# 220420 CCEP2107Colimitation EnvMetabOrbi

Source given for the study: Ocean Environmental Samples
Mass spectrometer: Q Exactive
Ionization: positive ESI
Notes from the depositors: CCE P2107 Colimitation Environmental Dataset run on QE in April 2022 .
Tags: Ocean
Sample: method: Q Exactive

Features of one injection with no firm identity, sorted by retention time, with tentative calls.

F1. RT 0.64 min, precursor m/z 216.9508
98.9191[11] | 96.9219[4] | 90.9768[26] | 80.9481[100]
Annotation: Likely inorganic or metal-containing ion. Confidence 0.80.

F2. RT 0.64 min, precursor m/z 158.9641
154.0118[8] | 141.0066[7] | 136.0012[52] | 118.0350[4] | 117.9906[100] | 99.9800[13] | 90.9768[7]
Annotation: Likely inorganic or metal-containing ion. This scan alone may not settle the call. Confidence 0.78.

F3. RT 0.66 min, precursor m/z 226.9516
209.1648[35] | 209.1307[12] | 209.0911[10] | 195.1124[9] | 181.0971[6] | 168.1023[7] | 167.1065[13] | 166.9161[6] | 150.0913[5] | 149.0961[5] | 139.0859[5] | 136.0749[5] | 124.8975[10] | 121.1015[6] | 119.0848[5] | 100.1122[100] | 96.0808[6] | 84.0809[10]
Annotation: Likely inorganic or metal-containing ion. This scan alone may not settle the call. Confidence 0.78.

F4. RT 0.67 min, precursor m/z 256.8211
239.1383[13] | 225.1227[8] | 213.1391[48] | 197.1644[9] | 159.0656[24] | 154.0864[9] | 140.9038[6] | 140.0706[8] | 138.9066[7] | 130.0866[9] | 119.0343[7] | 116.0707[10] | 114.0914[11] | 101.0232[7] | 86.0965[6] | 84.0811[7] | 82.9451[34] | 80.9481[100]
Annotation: Likely inorganic or metal-containing ion. This scan alone may not settle the call. Confidence 0.78.

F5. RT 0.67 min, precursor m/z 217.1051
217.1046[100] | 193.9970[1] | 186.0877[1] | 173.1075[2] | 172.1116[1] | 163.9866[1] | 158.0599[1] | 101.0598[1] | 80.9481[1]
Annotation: Likely inorganic or metal-containing ion. This scan alone may not settle the call. Confidence 0.78.

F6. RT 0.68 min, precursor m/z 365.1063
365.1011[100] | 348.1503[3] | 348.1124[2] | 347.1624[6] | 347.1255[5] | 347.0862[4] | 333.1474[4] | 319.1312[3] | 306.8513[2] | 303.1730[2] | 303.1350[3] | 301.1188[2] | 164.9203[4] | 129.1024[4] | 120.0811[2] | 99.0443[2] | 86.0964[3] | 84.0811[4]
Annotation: Likely metal adduct ion. Confidence 0.51.

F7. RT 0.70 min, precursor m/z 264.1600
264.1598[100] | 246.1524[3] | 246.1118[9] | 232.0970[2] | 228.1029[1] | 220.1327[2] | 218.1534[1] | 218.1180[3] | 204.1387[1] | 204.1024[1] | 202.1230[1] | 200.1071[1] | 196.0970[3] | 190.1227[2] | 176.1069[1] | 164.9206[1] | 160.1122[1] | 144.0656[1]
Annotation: Composition C15H22NO3+; not identified further. Confidence 0.91.
Assigned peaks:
144.0656 C6H10NO3+
160.1122 C11H14N+
176.1069 C11H14NO+ (C4H8O2 lost)
190.1227 C12H16NO+ (C3H6O2 lost)
196.0970 C10H14NO3+ (C5H8 lost)
200.1071 C13H14NO+ (C2H8O2 lost)
202.1230 C13H16NO+ (C2H6O2 lost)
204.1024 C12H14NO2+ (C3H8O lost)
204.1387 C13H18NO+ (C2H4O2 lost)
218.1180 C13H16NO2+ (C2H6O lost)
218.1534 C14H20NO+ (CH2O2 lost)
220.1327 C13H18NO2+ (C2H4O lost)
264.1598 C15H22NO3+ (precursor)

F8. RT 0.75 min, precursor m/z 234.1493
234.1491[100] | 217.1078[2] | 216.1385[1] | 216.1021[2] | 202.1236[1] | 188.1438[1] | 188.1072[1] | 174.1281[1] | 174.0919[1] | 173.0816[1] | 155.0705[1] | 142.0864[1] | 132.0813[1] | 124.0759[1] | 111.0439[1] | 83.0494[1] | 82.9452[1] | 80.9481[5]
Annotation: Composition C14H20NO2+; not identified further. This scan alone may not settle the call.

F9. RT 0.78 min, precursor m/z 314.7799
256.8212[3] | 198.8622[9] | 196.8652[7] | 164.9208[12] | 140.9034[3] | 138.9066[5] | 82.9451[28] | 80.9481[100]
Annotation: Likely inorganic or metal-containing ion. Confidence 0.80.

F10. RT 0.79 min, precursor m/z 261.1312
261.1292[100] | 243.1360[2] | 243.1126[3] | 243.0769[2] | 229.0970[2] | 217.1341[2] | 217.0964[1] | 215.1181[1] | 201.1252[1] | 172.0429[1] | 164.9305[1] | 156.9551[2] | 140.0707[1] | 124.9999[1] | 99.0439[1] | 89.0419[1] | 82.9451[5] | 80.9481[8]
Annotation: Fragments with one fitting formula: 140.0707 C7H10NO2+, 99.0439 C5H7O2+. No confident formula. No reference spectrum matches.

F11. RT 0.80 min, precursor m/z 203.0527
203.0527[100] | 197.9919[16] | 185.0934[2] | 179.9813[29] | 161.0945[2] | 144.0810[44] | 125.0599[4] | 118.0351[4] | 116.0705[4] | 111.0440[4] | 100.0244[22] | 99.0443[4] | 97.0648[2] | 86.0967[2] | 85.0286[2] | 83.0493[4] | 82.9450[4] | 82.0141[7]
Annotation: Ion formula probably C6H12NaO6+. This scan alone may not settle the call.

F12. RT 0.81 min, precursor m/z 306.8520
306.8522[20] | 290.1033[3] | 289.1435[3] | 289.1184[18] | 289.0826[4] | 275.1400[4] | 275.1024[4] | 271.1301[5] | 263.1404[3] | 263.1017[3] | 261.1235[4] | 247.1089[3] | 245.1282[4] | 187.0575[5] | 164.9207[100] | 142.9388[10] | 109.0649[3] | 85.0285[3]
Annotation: Likely inorganic or metal-containing ion. This scan alone may not settle the call. Confidence 0.78.

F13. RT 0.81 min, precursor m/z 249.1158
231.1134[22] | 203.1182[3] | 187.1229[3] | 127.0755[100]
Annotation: Fragments with one fitting formula: 127.0755 C7H11O2+. Tentative formulas, best first: C11H21O4S+ 0.34. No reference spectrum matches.

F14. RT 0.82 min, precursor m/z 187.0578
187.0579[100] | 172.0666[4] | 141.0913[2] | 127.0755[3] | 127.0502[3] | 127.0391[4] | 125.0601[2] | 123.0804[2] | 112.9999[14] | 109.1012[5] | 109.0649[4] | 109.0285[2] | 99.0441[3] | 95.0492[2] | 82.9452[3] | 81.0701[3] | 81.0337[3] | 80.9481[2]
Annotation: Ion formula probably C6H12NaO5+. This scan alone may not settle the call.

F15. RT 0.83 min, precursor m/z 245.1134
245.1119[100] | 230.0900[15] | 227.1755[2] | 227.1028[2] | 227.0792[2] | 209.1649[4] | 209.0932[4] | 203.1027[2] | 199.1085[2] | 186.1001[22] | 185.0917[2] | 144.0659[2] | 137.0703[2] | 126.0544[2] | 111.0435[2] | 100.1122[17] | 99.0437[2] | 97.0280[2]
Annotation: Precursor loses H2O to 227.1028, 2 H2O to 209.0932, C2H2O to 203.1027, CH2O2 to 199.1085. Fragments with one fitting formula: 144.0659 C6H10NO3+, 100.1122 C6H14N+, 99.0437 C5H7O2+. No confident formula. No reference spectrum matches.

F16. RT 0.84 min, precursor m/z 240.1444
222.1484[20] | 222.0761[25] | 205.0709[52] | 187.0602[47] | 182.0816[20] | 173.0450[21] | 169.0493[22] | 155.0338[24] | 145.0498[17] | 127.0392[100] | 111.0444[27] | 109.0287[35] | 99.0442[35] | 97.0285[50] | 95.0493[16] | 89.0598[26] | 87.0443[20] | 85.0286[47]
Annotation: Ion formula probably C9H22NO6+. This spectrum alone may not be enough to confirm it. Confidence 0.80.
Assigned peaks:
85.0286 C4H5O2+
87.0443 C4H7O2+
89.0598 C4H9O2+
95.0493 C6H7O+
97.0285 C5H5O2+
99.0442 C5H7O2+
109.0287 C6H5O2+
111.0444 C6H7O2+
127.0392 C6H7O3+
145.0498 C6H9O4+ (C3H13NO2 lost)

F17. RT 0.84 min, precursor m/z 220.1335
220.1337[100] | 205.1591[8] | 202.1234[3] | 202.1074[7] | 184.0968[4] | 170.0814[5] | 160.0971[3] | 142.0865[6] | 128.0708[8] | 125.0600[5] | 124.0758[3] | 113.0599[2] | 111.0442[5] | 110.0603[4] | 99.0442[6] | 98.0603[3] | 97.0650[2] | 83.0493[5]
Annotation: Composition C13H18NO2+; not identified further. Confidence 0.92.
Assigned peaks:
83.0493 C5H7O+
97.0650 C6H9O+
98.0603 C5H8NO+
99.0442 C5H7O2+
110.0603 C6H8NO+
111.0442 C6H7O2+
113.0599 C6H9O2+
124.0758 C7H10NO+ (C6H8O lost)
125.0600 C7H9O2+ (C6H9N lost)
128.0708 C6H10NO2+ (C7H8 lost)
142.0865 C7H12NO2+ (C6H6 lost)
202.1234 C13H16NO+ (H2O lost)
220.1337 C13H18NO2+ (precursor)

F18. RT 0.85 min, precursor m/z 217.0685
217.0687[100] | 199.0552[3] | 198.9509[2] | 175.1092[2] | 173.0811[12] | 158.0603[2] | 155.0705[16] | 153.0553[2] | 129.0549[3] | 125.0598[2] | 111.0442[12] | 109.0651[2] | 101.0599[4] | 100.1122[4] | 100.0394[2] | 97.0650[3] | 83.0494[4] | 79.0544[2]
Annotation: C7H14NaO6+; most likely C7H14O6 as [M+Na]+. No structure assigned.

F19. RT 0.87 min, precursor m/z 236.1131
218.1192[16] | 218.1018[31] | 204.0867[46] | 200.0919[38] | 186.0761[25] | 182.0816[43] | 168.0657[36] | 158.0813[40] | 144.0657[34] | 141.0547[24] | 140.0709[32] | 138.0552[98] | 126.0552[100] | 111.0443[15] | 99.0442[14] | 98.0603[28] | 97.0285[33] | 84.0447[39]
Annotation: [M+H]+ of C9H17NO6; probably Methyl 2-acetamido-2-deoxy-glucopyranoside, COC1OC(CO)C(O)C(O)C1NC(C)=O or a near isomer. Likely class: Organooxygen compounds. Confidence 0.75.
Assigned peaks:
84.0447 C4H6NO+
97.0285 C5H5O2+
98.0603 C5H8NO+
99.0442 C5H7O2+
111.0443 C6H7O2+
126.0552 C6H8NO2+
138.0552 C7H8NO2+ (C2H10O4 lost)
140.0709 C7H10NO2+ (C2H8O4 lost)
141.0547 C7H9O3+ (C2H9NO3 lost)
144.0657 C6H10NO3+ (C3H8O3 lost)
158.0813 C7H12NO3+ (C2H6O3 lost)
168.0657 C8H10NO3+ (CH8O3 lost)
182.0816 C9H12NO3+ (3 H2O lost)
186.0761 C8H12NO4+ (CH6O2 lost)
200.0919 C9H14NO4+ (2 H2O lost)
204.0867 C8H14NO5+ (CH4O lost)
218.1018 C9H16NO5+ (H2O lost)

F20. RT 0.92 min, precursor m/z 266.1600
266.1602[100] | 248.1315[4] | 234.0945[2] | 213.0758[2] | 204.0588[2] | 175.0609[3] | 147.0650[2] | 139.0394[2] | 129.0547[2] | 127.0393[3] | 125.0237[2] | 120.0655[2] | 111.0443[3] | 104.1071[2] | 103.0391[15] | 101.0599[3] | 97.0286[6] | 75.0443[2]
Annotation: Ion formula probably C11H24NO6+. Confidence 0.88.
Assigned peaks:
75.0443 C3H7O2+
97.0286 C5H5O2+
101.0599 C5H9O2+
103.0391 C4H7O3+
104.1071 C5H14NO+
111.0443 C6H7O2+
120.0655 C4H10NO3+
125.0237 C6H5O3+
127.0393 C6H7O3+
129.0547 C6H9O3+
139.0394 C7H7O3+
147.0650 C6H11O4+
266.1602 C11H24NO6+ (precursor)

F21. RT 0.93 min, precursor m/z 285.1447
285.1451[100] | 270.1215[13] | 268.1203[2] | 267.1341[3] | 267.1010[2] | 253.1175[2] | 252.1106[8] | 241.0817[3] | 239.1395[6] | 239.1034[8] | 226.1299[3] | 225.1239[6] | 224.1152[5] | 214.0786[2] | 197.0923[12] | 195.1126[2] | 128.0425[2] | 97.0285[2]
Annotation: [M+H]+ of C13H20N2O5, probably Palythene, CC=CNC1=C(OC)C(=NCC(=O)O)CC(O)(CO)C1. Likely class: Carboxylic acids and derivatives. Confidence 0.73.
Chance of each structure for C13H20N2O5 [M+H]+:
Palythene, CC=CNC1=C(OC)C(=NCC(=O)O)CC(O)(CO)C1, p=0.73
something else, p=0.27
Assigned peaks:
97.0285 C5H5O2+
195.1126 C10H15N2O2+ (C3H6O3 lost)
197.0923 C9H13N2O3+ (C4H8O2 lost)
224.1152 C11H16N2O3+•
225.1239 C11H17N2O3+ (C2H4O2 lost)
239.1034 C11H15N2O4+ (C2H6O lost)
239.1395 C12H19N2O3+ (CH2O2 lost)
241.0817 C10H13N2O5+ (C3H8 lost)
252.1106 C12H16N2O4+•
267.1341 C13H19N2O4+ (H2O lost)
270.1215 C12H18N2O5+•
285.1451 C13H21N2O5+ (precursor)

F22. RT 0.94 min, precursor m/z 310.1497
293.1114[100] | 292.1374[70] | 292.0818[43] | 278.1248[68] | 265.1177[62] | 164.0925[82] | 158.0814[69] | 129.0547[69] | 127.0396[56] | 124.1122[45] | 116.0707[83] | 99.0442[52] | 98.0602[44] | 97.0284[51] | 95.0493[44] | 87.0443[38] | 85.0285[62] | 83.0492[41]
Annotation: Ion formula probably C12H24NO8+. Confidence 0.90.
Assigned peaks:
83.0492 C5H7O+
85.0285 C4H5O2+
87.0443 C4H7O2+
95.0493 C6H7O+
97.0284 C5H5O2+
98.0602 C5H8NO+
99.0442 C5H7O2+
116.0707 C5H10NO2+
124.1122 C8H14N+
127.0396 C6H7O3+
129.0547 C6H9O3+
158.0814 C7H12NO3+
164.0925 C6H14NO4+

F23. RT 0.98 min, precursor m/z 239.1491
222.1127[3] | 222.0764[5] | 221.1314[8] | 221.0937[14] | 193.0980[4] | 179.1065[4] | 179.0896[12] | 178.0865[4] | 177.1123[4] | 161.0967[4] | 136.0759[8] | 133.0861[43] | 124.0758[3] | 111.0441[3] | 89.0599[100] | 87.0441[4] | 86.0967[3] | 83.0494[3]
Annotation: Fragments with one fitting formula: 136.0759 C8H10NO+, 133.0861 C6H13O3+, 89.0599 C4H9O2+. Tentative formulas, best first: C10H23O6+ 0.44. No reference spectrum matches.

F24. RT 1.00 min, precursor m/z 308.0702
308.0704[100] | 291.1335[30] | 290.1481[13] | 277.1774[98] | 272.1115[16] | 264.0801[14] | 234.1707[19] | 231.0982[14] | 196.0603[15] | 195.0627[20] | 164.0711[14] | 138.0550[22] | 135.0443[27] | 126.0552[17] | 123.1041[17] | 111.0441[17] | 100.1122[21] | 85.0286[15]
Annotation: Composition C13H14N3O4S+; not identified further. This scan alone may not settle the call.

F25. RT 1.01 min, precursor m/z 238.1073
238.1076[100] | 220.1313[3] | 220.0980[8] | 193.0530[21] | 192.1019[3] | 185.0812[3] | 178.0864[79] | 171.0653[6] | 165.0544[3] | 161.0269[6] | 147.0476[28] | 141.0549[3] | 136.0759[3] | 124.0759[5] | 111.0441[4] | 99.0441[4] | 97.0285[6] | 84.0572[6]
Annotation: C12H16NO4+; most likely C12H15NO4 as [M+H]+. No structure assigned. Confidence 0.88.
Assigned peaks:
97.0285 C5H5O2+
99.0441 C5H7O2+
111.0441 C6H7O2+
124.0759 C7H10NO+
136.0759 C8H10NO+
171.0653 C8H11O4+ (C4H5N lost)
178.0864 C10H12NO2+ (C2H4O2 lost)
192.1019 C11H14NO2+ (CH2O2 lost)
220.0980 C12H14NO3+ (H2O lost)
238.1076 C12H16NO4+ (precursor)
